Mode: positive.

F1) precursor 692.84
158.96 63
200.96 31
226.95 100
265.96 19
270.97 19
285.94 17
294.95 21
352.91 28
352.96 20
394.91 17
Reads as inorganic or metal-containing ion. Confidence 0.65. Observed at 781 s.

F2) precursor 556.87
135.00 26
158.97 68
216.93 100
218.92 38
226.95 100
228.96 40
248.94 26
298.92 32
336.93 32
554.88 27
Reads as inorganic or metal-containing ion. Confidence 0.65. Observed at 784 s.

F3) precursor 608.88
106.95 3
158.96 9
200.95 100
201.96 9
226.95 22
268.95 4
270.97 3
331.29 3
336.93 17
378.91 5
Reads as inorganic or metal-containing ion. Confidence 0.80. Observed at 788 s.

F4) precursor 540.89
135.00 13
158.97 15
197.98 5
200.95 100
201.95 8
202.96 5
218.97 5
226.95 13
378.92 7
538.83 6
Reads as inorganic or metal-containing ion. Confidence 0.65. Observed at 788 s.

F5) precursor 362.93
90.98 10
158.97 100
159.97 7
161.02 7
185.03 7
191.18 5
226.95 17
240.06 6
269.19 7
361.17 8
Reads as inorganic or metal-containing ion. Confidence 0.80. Observed at 791 s.

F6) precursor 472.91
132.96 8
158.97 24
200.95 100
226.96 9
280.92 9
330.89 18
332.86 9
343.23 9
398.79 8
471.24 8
Reads as inorganic or metal-containing ion. Confidence 0.65. Observed at 792 s.

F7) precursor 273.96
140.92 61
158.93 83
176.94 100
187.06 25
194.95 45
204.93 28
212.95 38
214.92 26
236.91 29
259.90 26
Reads as inorganic or metal-containing ion. Confidence 0.65. Observed at 796 s.

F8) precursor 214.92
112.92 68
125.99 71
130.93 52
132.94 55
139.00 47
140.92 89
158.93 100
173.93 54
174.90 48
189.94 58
Reads as inorganic or metal-containing ion. Confidence 0.65. Observed at 796 s.

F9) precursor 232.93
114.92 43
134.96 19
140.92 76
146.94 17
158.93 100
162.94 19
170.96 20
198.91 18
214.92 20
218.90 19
Reads as inorganic or metal-containing ion. Confidence 0.65. Observed at 798 s.

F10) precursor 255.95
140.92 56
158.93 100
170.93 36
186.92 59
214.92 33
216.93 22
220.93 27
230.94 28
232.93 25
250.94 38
Reads as inorganic or metal-containing ion. Confidence 0.65. Observed at 798 s.

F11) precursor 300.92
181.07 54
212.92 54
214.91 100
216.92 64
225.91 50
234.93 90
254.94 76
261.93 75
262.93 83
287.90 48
Reads as inorganic or metal-containing ion. Confidence 0.65. Observed at 800 s.

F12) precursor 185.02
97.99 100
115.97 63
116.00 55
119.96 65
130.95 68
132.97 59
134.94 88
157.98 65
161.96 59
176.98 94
Reads as inorganic or metal-containing ion. Confidence 0.65. Observed at 801 s.

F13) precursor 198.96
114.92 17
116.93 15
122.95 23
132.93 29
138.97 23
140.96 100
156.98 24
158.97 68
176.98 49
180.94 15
Reads as inorganic or metal-containing ion. Confidence 0.65. Observed at 802 s.

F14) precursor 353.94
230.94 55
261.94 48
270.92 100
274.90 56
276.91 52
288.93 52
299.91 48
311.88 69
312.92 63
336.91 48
Reads as inorganic or metal-containing ion. Confidence 0.65. Observed at 804 s.

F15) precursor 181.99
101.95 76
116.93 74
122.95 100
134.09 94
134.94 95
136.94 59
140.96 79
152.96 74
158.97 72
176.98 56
Reads as inorganic or metal-containing ion. Confidence 0.65. Observed at 805 s.

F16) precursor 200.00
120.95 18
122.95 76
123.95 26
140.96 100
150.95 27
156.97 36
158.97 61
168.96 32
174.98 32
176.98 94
Reads as inorganic or metal-containing ion. Confidence 0.65. Observed at 806 s.

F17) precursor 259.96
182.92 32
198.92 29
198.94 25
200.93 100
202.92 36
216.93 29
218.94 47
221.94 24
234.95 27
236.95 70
Reads as inorganic or metal-containing ion. Confidence 0.65. Observed at 807 s.

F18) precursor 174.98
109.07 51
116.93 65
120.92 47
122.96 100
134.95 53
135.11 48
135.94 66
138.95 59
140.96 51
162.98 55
Reads as inorganic or metal-containing ion. Confidence 0.65. Observed at 811 s.

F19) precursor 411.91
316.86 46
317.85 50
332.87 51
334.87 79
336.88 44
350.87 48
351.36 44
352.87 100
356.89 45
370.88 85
Reads as inorganic or metal-containing ion. Confidence 0.65. Observed at 816 s.

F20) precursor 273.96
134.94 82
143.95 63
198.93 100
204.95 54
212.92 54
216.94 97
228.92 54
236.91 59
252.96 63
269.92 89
Reads as inorganic or metal-containing ion. Confidence 0.65. Observed at 816 s.

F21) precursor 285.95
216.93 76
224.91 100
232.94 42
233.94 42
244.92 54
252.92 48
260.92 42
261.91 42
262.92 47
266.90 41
Reads as inorganic or metal-containing ion. Confidence 0.65. Observed at 819 s.

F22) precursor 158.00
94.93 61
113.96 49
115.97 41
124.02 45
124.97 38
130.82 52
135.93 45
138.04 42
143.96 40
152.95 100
Reads as inorganic or metal-containing ion. Confidence 0.65. Observed at 821 s.

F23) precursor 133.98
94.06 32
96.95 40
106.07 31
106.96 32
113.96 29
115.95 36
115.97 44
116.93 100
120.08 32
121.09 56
Reads as inorganic or metal-containing ion. A better scan would help confirm this. Confidence 0.64. Observed at 824 s.

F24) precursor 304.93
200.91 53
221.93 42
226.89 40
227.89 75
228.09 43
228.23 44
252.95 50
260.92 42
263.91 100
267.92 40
Reads as inorganic or metal-containing ion. Confidence 0.65. Observed at 825 s.

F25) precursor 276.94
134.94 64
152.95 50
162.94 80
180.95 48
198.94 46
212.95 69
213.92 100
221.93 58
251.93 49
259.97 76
Reads as inorganic or metal-containing ion. Confidence 0.65. Observed at 826 s.

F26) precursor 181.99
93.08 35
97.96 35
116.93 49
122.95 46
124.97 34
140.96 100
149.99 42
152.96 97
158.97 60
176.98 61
Reads as inorganic or metal-containing ion. Confidence 0.65. Observed at 827 s.

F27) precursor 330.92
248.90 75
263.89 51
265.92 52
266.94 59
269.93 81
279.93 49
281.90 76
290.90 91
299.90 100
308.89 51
Reads as inorganic or metal-containing ion. Confidence 0.65. Observed at 828 s.

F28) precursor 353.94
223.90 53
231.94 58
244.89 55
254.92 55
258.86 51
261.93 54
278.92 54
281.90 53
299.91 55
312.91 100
Reads as inorganic or metal-containing ion. Confidence 0.65. Observed at 829 s.

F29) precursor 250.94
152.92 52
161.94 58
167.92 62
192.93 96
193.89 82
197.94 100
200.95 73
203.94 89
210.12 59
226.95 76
Reads as inorganic or metal-containing ion. Confidence 0.65. Observed at 833 s.

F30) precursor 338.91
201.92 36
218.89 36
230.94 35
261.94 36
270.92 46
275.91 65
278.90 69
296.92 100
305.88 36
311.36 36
Reads as inorganic or metal-containing ion. Confidence 0.65. Observed at 834 s.

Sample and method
Organism: Homo sapiens
Mass spectrometer: maXis
Study design: Longitudinal sputum samples from a single cystic fibrosis patient over about four years, covering four pulmonary exacerbation events. The study asks whether lipids and other metabolites track exacerbation, treatment and stable states in this individual.
Extract: ethyl acetate then methanol
Clinical group: cystic fibrosis
Method: maXis qTOF, positive mode
Material: sputum
Dataset: 4y longitudinal
